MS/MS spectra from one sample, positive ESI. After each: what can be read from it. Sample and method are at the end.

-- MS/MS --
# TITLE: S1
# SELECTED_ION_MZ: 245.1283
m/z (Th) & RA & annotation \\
70.065 & 22 & C4H8N+ \\
98.060 & 16 & C5H8NO+ \\
103.055 & 12 & C8H7+ \\
120.081 & 100 & C8H10N+ \\
154.074 & 36 & C7H10N2O2+• \\
172.087 & 23 &  \\
174.127 & 12 & C12H16N+ loss of C2HNO2 \\
198.066 & 23 &  \\
243.087 & 47 &  \\
245.128 & 91 & C14H17N2O2+ precursor \\
-> Tentatively cyclo(L-Phe-D-Pro), O=C1NC(Cc2ccccc2)C(=O)N2CCCC12 or a related isomer (C14H16N2O2, [M+H]+). (p = 0.66). Retention 5.1 min.
Candidates for C14H16N2O2 [M+H]+, with the chance of each: 66% cyclo(L-Phe-D-Pro), O=C1NC(Cc2ccccc2)C(=O)N2CCCC12; 5% 3-benzyl-1-prop-2-enylpiperazine-2,5-dione, C=CCN1CC(=O)NC(Cc2ccccc2)C1=O; 29% not listed

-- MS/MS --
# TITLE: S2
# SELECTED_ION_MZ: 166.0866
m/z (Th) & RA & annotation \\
93.070 & 5 & C7H9+ loss of C2H3NO2 \\
103.055 & 29 & C8H7+ loss of CH5NO2 \\
120.081 & 100 & C8H10N+ loss of CH2O2 \\
121.084 & 11 &  \\
166.086 & 6 & C9H12NO2+ precursor \\
-> [M+H]+ of C9H11NO2; probably Phenylalanine, NC(Cc1ccccc1)C(=O)O or a near isomer. Class: Carboxylic acids and derivatives. (p = 0.74). Retention 9.8 min.
Candidates for C9H11NO2 [M+H]+, with the chance of each: 47% Phenylalanine, NC(Cc1ccccc1)C(=O)O; 53% not listed

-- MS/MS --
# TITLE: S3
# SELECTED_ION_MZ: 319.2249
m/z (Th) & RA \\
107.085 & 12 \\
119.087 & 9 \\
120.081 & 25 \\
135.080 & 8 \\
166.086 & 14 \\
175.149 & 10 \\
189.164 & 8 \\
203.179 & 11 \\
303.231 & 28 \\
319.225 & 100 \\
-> Fragments with one fitting formula: 107.085 C8H11+. No formula scored well. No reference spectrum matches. Retention 10.7 min.

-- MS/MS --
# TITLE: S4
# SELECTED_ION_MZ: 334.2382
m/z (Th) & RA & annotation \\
120.081 & 100 & C8H10N+ \\
121.084 & 13 &  \\
166.086 & 67 & C9H12NO2+ \\
167.089 & 6 &  \\
169.159 & 5 & C11H21O+ \\
-> Ion C20H32NO3+, likely [M+H]+ of C20H31NO3; structure open. (p = 0.88). Retention 12.1 min.
Candidates for C20H31NO3 [M+H]+, with the chance of each: 10% 3-phenyl-2-(undecanoylamino)propanoic acid, CCCCCCCCCCC(=O)NC(Cc1ccccc1)C(=O)O (in silico); 90% not listed

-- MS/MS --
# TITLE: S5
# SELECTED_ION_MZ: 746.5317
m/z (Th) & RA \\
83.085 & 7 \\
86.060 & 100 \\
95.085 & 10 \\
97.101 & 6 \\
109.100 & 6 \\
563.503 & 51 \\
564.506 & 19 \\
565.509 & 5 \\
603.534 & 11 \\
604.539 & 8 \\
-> Fragments with one fitting formula: 97.101 C7H13+, 86.060 C4H8NO+, 83.085 C6H11+. Candidate ion formulas, none certain: C40H77NO9P+, score 0.44. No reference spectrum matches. Retention 17.4 min.

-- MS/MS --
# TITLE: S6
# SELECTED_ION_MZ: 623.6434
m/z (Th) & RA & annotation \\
312.326 & 100 & C20H42NO+ \\
313.329 & 22 &  \\
622.029 & 15 &  \\
-> Best ion formula, uncertain: C40H83N2O2+. (p = 0.79). Retention 17.6 min.

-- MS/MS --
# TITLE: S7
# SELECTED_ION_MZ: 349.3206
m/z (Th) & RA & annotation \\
70.065 & 5 & C4H8N+ \\
85.076 & 46 & C4H9N2+ \\
111.055 & 6 & C5H7N2O+ \\
139.087 & 6 & C7H11N2O+ \\
153.101 & 4 &  \\
167.117 & 6 & C9H15N2O+ \\
181.134 & 5 & C10H17N2O+ \\
349.321 & 100 & C22H41N2O+ precursor \\
-> Best ion formula, uncertain: C22H41N2O+. (p = 0.84). Retention 18.2 min.

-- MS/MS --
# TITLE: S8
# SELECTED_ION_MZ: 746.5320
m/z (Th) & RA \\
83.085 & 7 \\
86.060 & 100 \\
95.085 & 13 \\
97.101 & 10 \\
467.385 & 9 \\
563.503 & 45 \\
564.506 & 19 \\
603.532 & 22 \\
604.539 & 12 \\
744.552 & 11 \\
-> Fragments with one fitting formula: 97.101 C7H13+, 95.085 C7H11+, 86.060 C4H8NO+, 83.085 C6H11+. Candidate ion formulas, none certain: C40H77NO9P+, score 0.39. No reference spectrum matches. Retention 18.4 min.

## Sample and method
Sample origin: Burkholderia
Acquired on: impact
Preparation in this study: Cultures grown in LB for 24 or 48 h, extracted with ethyl acetate or solid-phase extraction, resuspended in solvent; LC-MS/MS on a Bruker impact QTOF.
Medium: LB
Time: 48 h
Extract: ethyl acetate
Project: Burkholderia trimethoprim LB
Keywords: Burkholderia, Trimethoprim
Repository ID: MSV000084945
